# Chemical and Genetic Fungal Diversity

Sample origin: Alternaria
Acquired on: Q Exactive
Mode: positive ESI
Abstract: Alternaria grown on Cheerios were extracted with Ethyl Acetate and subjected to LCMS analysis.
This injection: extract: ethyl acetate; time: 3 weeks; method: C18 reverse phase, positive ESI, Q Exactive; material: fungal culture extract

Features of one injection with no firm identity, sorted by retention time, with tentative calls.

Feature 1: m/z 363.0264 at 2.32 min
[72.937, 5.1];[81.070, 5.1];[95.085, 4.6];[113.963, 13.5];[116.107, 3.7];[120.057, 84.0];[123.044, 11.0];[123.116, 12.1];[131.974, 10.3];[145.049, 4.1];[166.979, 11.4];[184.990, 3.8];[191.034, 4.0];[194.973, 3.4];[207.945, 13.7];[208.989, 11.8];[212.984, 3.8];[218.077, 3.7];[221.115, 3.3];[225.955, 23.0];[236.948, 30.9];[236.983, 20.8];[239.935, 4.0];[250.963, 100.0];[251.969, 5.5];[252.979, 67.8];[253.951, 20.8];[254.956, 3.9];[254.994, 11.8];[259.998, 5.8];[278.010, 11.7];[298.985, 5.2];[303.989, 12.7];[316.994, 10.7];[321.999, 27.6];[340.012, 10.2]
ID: Probably not a sample metabolite as such: iron adduct ion, FeC14H15N2O6+. (p = 0.57)

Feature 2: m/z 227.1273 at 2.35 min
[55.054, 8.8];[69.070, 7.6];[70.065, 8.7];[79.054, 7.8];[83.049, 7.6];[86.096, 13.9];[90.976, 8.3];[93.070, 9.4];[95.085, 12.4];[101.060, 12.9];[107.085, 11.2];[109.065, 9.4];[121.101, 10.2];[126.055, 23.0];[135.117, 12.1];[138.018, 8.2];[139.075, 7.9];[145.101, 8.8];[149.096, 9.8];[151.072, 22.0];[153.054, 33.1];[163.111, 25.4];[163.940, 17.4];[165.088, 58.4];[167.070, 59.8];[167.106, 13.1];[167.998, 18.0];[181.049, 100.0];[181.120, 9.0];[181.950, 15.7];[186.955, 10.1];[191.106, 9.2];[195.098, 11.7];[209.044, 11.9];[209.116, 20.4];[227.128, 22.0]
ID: Losses from the precursor: H2O to 209.116, C2H4O2 to 167.106, CH2O2 + H2O to 163.111, C5H8O4 to 95.085. Fragments with one fitting formula: 163.111 C11H15O+, 153.054 C8H9O3+, 149.096 C10H13O+, 139.075 C8H11O2+, 135.117 C10H15+, 109.065 C7H9O+, 107.085 C8H11+, 101.060 C5H9O2+, 95.085 C7H11+, 93.070 C7H9+, 86.096 C5H12N+, 83.049 C5H7O+, 79.054 C6H7+, 70.065 C4H8N+, 69.070 C5H9+, 55.054 C4H7+.

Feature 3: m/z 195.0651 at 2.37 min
[57.070, 5.7];[81.070, 12.8] C6H9+;[83.013, 7.5] C4H3O2+;[86.096, 5.3];[93.070, 3.9];[95.049, 4.6] C6H7O+;[97.028, 14.3] C5H5O2+ (C5H6O2 lost);[100.039, 9.7];[109.065, 13.9] C7H9O+ (C3H2O3 lost);[111.080, 14.9] C7H11O+ (C3O3 lost);[114.055, 4.2];[115.039, 16.6] C5H7O3+ (C5H4O lost);[123.044, 4.2] C7H7O2+ (C3H4O2 lost);[124.039, 6.5];[125.023, 49.5] C6H5O3+ (C4H6O lost);[125.059, 30.8] C7H9O2+ (C3H2O2 lost);[125.096, 5.2];[126.055, 3.5];[127.039, 4.8] C6H7O3+ (C4H4O lost);[133.065, 4.3] C9H9O+ (CH2O3 lost);[135.080, 8.9];[137.059, 34.8] C8H9O2+ (C2H2O2 lost);[138.091, 6.9];[139.039, 34.9] C7H7O3+ (C3H4O lost);[139.075, 24.7] C8H11O2+ (C2O2 lost);[142.050, 42.6];[143.034, 5.2] C6H7O4+ (C4H4 lost);[151.075, 5.4] C9H11O2+ (CO2 lost);[153.091, 100.0];[156.102, 11.2];[163.075, 5.5];[171.101, 8.7];[178.086, 5.9];[179.070, 5.8];[180.102, 29.7];[181.085, 48.8]
ID: Likely formula C10H10O4 ([M+H]+, ion C10H11O4+). (p = 0.80)

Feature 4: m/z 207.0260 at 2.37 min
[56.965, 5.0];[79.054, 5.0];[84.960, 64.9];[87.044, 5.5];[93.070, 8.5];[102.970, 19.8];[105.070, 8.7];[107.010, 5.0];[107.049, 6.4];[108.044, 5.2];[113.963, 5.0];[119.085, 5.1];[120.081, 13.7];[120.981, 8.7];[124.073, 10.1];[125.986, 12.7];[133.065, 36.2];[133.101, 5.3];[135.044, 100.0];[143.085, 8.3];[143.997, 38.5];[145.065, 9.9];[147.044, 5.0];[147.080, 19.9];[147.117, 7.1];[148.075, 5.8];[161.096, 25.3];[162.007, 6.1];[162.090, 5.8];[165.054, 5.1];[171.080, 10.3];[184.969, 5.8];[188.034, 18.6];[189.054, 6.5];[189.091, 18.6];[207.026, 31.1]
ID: Fragments with one fitting formula: 107.049 C7H7O+, 87.044 C4H7O2+, 79.054 C6H7+.

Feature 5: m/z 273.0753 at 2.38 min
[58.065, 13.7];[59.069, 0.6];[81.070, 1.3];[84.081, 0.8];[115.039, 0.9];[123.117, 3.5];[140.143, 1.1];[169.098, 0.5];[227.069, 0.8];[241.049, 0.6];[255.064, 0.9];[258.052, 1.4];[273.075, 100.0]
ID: Best ion formula, uncertain: C15H13O5+.

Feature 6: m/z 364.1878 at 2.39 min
[80.026, 3.3];[81.070, 5.7] C6H9+;[95.085, 2.1];[120.057, 100.0] C5H11ClN+;[121.061, 2.2];[123.044, 2.3];[123.117, 16.1] C9H15+;[145.049, 2.4];[146.072, 3.0];[151.072, 14.0];[165.088, 6.0];[183.098, 4.3];[195.099, 6.0];[272.081, 3.0];[364.186, 10.1] precursor
ID: Likely formula C17H30ClNO5 ([M+H]+, ion C17H31ClNO5+). (p = 0.79).
Structure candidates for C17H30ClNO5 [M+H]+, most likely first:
CC1(C)CC(OC(=O)CCC(=O)OCCO)CC(C)(C)N1CCCl (in silico) (0.18)
other (0.82)

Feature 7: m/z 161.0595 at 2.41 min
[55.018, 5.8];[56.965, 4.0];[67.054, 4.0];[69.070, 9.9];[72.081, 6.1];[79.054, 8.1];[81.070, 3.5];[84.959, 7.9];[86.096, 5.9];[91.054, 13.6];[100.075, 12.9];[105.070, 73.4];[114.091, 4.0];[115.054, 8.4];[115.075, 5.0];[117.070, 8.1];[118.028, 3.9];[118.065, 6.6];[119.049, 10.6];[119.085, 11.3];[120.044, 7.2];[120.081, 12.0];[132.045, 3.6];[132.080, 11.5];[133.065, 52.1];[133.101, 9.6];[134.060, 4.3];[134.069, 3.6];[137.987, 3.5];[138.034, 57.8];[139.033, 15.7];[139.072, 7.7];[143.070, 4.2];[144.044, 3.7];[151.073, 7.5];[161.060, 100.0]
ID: Losses from the precursor: CO to 133.065, C2H2O to 119.049, CO2 to 117.070, CH2O2 to 115.054. Fragments with one fitting formula: 117.070 C9H9+, 115.054 C9H7+, 114.091 C6H12NO+, 105.070 C8H9+, 100.075 C5H10NO+, 91.054 C7H7+, 86.096 C5H12N+, 79.054 C6H7+, 72.081 C4H10N+, 67.054 C5H7+, 55.018 C3H3O+. Commonly read as 91.054 (benzyl or tropylium), though other structures fit.

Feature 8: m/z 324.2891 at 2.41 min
[55.054, 3.5];[57.070, 13.8] C4H9+;[62.060, 100.0] C2H8NO+;[67.054, 9.9] C5H7+;[69.070, 14.9] C5H9+;[71.085, 12.4] C5H11+;[79.054, 2.9];[81.070, 16.1] C6H9+;[83.085, 9.4] C6H11+;[85.101, 3.6];[93.070, 7.9] C7H9+;[95.085, 17.4] C7H11+;[97.065, 2.4];[97.101, 7.0] C7H13+;[107.085, 3.6];[109.101, 10.0] C8H13+;[111.080, 2.7];[111.117, 2.1];[121.101, 7.8];[123.117, 2.2];[125.096, 3.3];[135.116, 3.1];[139.073, 6.6];[149.132, 3.1];[151.073, 3.1];[161.132, 2.3];[163.147, 2.1];[243.060, 2.4];[247.242, 7.4] C18H31+ (C2H7NO2 lost);[261.044, 5.0];[265.104, 5.8];[265.252, 3.4];[273.084, 3.0];[276.995, 3.4];[306.278, 3.4];[324.289, 14.4] precursor
ID: Tentatively the lipid NAE 18:2 (C20H37NO2, [M+H]+). (p = 0.68)

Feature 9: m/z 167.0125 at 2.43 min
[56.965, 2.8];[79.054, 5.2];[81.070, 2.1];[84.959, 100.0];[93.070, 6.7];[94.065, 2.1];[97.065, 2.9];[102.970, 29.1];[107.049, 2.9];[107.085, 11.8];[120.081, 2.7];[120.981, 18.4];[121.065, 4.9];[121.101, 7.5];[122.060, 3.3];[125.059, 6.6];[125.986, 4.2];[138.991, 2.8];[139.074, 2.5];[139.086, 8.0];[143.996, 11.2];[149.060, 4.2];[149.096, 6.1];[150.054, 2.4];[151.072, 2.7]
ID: Reads as inorganic or metal-containing ion. (p = 0.80)

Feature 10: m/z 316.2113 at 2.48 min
[57.070, 2.5];[62.060, 5.3] C2H8NO+;[67.054, 2.2];[69.070, 2.5];[76.075, 2.4];[81.070, 8.7] C6H9+;[84.081, 4.2] C5H10N+;[86.096, 3.3];[95.085, 2.4];[102.091, 100.0] C5H12NO+;[103.094, 3.0];[115.039, 4.2] C5H7O3+;[116.107, 12.8] C6H14NO+;[123.117, 29.0] C9H15+;[124.120, 2.1];[128.107, 5.2] C7H14NO+;[130.065, 3.1];[159.065, 2.6];[176.091, 4.4] C7H14NO4+;[216.123, 12.3] C10H18NO4+;[298.118, 2.6];[299.068, 2.7];[316.211, 60.2] precursor
ID: [M+H]+ of C16H29NO5; a weak lead is COC(=O)CCC(=O)OCCN1C(C)(C)CC(O)CC1(C)C or something close to it. Class: Fatty Acyls. (p = 0.52).
Structure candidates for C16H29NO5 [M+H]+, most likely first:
COC(=O)CCC(=O)OCCN1C(C)(C)CC(O)CC1(C)C (0.21)
C=C(CC(=O)OC)OOCCN1C(C)(C)CC(O)CC1(C)C (0.06)
COC(=O)CCC(=O)OCCN1C(C)(C)CCC(O)C1(C)C (0.05)
COC(=O)CCC(=O)OC1CC(C)(C)N(CCO)C(C)(C)C1 (in silico) (0.03)
other (0.65)

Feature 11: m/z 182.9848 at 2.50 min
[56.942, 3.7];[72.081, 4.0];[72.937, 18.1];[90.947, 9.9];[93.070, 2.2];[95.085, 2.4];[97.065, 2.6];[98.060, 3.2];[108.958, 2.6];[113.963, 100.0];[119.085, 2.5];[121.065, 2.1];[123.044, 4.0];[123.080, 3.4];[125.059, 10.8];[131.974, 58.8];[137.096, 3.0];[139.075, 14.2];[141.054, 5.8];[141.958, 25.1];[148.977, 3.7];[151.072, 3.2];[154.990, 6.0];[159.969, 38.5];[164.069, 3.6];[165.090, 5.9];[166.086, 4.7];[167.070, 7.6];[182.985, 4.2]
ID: Reads as inorganic or metal-containing ion. (p = 0.80)

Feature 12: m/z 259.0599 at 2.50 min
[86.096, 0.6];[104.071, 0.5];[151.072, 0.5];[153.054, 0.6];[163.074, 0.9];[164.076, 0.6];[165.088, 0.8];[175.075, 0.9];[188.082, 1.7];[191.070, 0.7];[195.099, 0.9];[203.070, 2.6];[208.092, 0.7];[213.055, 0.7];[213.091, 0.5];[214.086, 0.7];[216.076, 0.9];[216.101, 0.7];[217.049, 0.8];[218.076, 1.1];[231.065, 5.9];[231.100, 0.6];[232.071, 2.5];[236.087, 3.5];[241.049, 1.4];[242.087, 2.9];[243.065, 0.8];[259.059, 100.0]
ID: Ion formula C14H11O5+; adduct and structure open. This scan alone may not settle the call.

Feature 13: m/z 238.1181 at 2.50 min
[122.060, 2.9];[125.023, 3.6];[125.059, 3.3];[139.039, 3.6];[139.075, 2.2];[142.050, 2.9];[153.091, 8.2] C9H13O2+ (C2H3N3O lost);[164.107, 8.2] C10H14NO+ (CH2N2O2 lost);[180.101, 2.5];[181.086, 5.3] C10H13O3+ (CH3N3 lost);[192.100, 2.9];[192.113, 3.3];[196.096, 3.4];[197.081, 5.9];[198.112, 87.6] C10H16NO3+ (CN2 lost);[210.112, 2.7];[220.108, 100.0] C11H14N3O2+ (H2O lost);[221.112, 5.8];[238.119, 57.4] precursor
ID: Best ion formula, uncertain: C11H16N3O3+. This scan alone may not settle the call. (p = 0.76)

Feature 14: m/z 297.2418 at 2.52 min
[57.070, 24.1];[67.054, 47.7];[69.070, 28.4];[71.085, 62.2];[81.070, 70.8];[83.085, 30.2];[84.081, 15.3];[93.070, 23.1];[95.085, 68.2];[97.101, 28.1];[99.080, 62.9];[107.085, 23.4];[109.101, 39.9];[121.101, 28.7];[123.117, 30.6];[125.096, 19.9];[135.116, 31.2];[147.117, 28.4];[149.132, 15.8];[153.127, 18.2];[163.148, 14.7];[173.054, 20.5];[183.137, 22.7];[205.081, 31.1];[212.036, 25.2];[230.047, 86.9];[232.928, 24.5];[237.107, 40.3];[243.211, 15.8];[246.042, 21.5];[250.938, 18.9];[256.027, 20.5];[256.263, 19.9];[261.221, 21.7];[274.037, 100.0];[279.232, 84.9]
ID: Losses from the precursor: H2O to 279.232, 2 H2O to 261.221, 3 H2O to 243.211. Fragments with one fitting formula: 163.148 C12H19+, 153.127 C10H17O+, 149.132 C11H17+, 135.116 C10H15+, 125.096 C8H13O+, 123.117 C9H15+, 109.101 C8H13+, 107.085 C8H11+, 99.080 C6H11O+, 97.101 C7H13+, 95.085 C7H11+, 93.070 C7H9+, 84.081 C5H10N+, 83.085 C6H11+, 81.070 C6H9+, 71.085 C5H11+, 69.070 C5H9+, 67.054 C5H7+, 57.070 C4H9+. Commonly read as 84.081 (lysine or pipecolate immonium), though other structures fit.

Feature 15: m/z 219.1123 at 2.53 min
[80.027, 3.5];[84.045, 4.1];[86.097, 12.1];[123.116, 2.3];[130.065, 3.1];[132.081, 4.4] C9H10N+ (C3H5NO2 lost);[132.102, 5.2];[139.072, 12.6];[143.070, 2.4];[151.072, 12.2];[159.091, 70.6] C10H11N2+ (C2H4O2 lost);[160.075, 100.0] C10H10NO+ (C2H5NO lost);[161.079, 4.2];[172.133, 5.9];[173.095, 2.5];[177.102, 44.1] C10H13N2O+ (C2H2O lost);[178.083, 8.5];[178.105, 2.1];[191.070, 5.7];[201.053, 4.5];[201.102, 22.7] C12H13N2O+ (H2O lost);[219.111, 19.1] precursor
ID: Likely formula C12H14N2O2 ([M+H]+, ion C12H15N2O2+). Class: Indoles and derivatives. (p = 0.84)

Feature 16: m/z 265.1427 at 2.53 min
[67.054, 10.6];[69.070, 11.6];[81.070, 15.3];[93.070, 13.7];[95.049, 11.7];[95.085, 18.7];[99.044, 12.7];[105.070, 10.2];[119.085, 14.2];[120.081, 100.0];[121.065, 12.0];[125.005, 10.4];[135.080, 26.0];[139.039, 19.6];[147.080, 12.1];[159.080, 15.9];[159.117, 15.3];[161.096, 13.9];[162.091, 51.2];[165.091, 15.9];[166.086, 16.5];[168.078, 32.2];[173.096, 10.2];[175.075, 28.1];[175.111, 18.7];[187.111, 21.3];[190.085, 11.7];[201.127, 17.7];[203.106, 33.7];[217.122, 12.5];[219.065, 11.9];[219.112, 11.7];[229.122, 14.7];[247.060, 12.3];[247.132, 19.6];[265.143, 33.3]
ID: Losses from the precursor: H2O to 247.132, 2 H2O to 229.122, CH2O2 + H2O to 201.127, C6H10O4 to 119.085. Fragments with one fitting formula: 159.117 C12H15+, 139.039 C7H7O3+, 135.080 C9H11O+, 121.065 C8H9O+, 120.081 C8H10N+, 119.085 C9H11+, 105.070 C8H9+, 99.044 C5H7O2+, 95.085 C7H11+, 95.049 C6H7O+, 93.070 C7H9+, 81.070 C6H9+, 69.070 C5H9+, 67.054 C5H7+. Commonly read as 120.081 (phenylalanine immonium), though other structures fit.
